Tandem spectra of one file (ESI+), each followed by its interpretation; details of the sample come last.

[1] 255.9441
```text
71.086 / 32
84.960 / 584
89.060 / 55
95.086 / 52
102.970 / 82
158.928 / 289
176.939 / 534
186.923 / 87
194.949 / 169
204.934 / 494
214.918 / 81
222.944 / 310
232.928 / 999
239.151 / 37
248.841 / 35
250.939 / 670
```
Reads as inorganic or metal-containing ion. Eluted at 321 s.

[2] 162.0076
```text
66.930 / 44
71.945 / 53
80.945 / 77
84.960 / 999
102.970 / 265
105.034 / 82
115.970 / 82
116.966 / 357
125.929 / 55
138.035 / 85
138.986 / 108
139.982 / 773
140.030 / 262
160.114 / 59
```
Reads as inorganic or metal-containing ion. Eluted at 319 s.

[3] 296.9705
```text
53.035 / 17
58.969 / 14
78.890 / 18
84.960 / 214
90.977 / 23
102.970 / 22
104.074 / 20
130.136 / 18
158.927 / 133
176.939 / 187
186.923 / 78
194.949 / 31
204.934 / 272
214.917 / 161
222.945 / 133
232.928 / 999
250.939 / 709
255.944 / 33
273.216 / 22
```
Reads as inorganic or metal-containing ion. Eluted at 319 s.

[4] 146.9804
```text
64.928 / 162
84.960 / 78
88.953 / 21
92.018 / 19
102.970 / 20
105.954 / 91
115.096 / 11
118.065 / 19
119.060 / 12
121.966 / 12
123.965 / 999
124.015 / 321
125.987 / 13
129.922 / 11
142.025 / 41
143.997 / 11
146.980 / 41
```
Reads as inorganic or metal-containing ion. This scan alone may not settle the call. Eluted at 331 s.

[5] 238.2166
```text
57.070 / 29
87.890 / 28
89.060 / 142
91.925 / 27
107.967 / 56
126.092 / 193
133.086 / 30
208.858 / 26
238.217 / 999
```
Tentative composition C15H28NO+. Eluted at 332 s.

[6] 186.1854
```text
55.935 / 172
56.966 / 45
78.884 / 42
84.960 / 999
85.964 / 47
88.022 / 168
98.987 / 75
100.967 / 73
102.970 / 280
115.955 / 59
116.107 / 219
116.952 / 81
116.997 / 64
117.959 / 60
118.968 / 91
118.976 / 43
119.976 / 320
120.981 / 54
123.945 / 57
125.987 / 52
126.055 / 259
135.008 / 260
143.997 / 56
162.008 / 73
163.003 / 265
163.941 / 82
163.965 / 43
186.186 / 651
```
C11H24NO+; most likely C11H23NO as [M+H]+. No structure assigned. Much of the strong signal is not assigned to this ion. Eluted at 330 s.

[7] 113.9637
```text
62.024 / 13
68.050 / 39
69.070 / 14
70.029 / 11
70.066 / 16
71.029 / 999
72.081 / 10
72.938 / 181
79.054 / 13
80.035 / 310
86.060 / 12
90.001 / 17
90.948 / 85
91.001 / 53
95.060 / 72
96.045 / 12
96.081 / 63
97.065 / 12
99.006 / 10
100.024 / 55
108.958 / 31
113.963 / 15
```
Not annotated. Eluted at 323 s.

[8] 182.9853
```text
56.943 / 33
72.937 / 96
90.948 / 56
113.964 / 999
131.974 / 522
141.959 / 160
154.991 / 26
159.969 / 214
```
Reads as inorganic or metal-containing ion. Eluted at 325 s.

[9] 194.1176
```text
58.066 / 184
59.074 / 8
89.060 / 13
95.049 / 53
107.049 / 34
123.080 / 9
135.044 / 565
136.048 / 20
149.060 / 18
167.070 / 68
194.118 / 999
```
[M]+ of C11H16NO2; best candidate, uncertain: (4-carboxyphenyl)methyl-trimethylazanium, C[N+](C)(C)Cc1ccc(C(=O)O)cc1. Eluted at 326 s.
Fragment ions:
  58.066: C3H8N+
  95.049: C6H7O+
  107.049: C7H7O+
  135.044: C8H7O2+
  194.118: C11H16NO2+ precursor
Candidates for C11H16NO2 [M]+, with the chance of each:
  (4-carboxyphenyl)methyl-trimethylazanium, C[N+](C)(C)Cc1ccc(C(=O)O)cc1 (0.56)
  (3-carboxyphenyl)methyl-trimethylazanium, C[N+](C)(C)Cc1cccc(C(=O)O)c1 (0.06)
  none of these (0.38)

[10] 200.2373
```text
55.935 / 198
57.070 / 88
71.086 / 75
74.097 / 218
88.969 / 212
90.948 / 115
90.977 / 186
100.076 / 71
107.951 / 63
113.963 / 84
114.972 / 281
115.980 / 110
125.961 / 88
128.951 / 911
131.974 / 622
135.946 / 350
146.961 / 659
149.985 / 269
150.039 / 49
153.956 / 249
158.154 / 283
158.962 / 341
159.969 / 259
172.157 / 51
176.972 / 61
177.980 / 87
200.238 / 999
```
Tentative composition C13H30N+. Much of the strong signal is not assigned to this ion. Eluted at 310 s.

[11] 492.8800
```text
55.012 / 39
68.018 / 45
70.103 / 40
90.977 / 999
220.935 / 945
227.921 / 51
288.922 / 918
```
Reads as inorganic or metal-containing ion. Eluted at 322 s.

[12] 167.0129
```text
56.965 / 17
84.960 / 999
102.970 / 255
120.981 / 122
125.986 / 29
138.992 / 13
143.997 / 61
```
Reads as inorganic or metal-containing ion. Eluted at 327 s.

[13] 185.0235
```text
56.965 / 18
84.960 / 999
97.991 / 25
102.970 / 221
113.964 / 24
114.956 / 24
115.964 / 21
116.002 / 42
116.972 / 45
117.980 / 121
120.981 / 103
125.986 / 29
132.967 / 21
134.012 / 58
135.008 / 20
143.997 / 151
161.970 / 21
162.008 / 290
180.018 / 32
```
Likely calcium adduct ion: CaC5H9N2O3+. Eluted at 323 s.

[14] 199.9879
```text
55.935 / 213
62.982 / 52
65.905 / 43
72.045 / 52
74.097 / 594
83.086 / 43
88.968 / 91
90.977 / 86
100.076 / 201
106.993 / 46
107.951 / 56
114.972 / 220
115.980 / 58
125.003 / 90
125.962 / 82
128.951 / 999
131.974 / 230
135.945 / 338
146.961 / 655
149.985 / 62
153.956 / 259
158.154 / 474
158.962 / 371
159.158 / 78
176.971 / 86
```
Reads as inorganic or metal-containing ion. Eluted at 316 s.

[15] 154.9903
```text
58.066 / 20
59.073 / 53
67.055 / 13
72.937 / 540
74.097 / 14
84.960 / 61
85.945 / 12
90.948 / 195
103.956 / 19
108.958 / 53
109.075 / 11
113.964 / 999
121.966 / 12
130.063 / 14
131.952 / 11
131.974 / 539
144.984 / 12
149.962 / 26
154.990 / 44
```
Reads as inorganic or metal-containing ion. Eluted at 332 s.

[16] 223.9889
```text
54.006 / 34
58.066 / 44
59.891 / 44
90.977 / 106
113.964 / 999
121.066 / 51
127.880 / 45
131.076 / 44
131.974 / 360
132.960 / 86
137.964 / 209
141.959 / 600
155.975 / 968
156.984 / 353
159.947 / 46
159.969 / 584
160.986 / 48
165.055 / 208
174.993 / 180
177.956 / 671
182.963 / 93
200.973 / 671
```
Reads as inorganic or metal-containing ion. Eluted at 318 s.

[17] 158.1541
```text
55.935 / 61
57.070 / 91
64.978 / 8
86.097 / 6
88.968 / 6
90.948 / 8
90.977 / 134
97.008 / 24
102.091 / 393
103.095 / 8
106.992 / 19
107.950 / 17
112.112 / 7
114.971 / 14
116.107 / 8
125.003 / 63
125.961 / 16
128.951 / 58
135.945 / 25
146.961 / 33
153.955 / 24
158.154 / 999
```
C9H20NO+; most likely C9H19NO as [M+H]+. No structure assigned. Eluted at 318 s.
Fragment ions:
  57.070: C4H9+
  102.091: C5H12NO+
  158.154: C9H20NO+ precursor
Candidates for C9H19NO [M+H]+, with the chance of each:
  3-methyl-N-(2-methylpropyl)butanamide, CC(C)CNC(=O)CC(C)C (0.06)
  N-(2-methylpropyl)pentanamide, CCCCC(=O)NCC(C)C (0.06)
  N,N-dibutylformamide, CCCCN(C=O)CCCC (0.05)
  none of these (0.83)

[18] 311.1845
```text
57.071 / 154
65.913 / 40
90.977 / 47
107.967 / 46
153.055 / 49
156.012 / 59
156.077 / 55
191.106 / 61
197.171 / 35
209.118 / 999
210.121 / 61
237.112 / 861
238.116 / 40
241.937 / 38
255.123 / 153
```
C17H27O5+; most likely C17H26O5 as [M+H]+. No structure assigned. Eluted at 306 s.
Fragment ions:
  57.071: C4H9+
  153.055: C8H9O3+
  191.106: C12H15O2+
  209.118: C12H17O3+
  237.112: C13H17O4+
  255.123: C13H19O5+

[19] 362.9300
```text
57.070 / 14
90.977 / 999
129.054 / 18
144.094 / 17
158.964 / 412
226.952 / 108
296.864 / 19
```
Likely salt cluster ion: C2H9O10SNa6+. Eluted at 328 s.

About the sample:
Mass spectrometer: Q Exactive
Study design: Human stool samples from people with inflammatory bowel disease were analysed by untargeted LC-MS/MS in positive mode. The set includes solvent blanks, washes, standard mixes and a QC.
Method: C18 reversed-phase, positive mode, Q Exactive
Run type: blank
Project: SEED - Hyperbaric
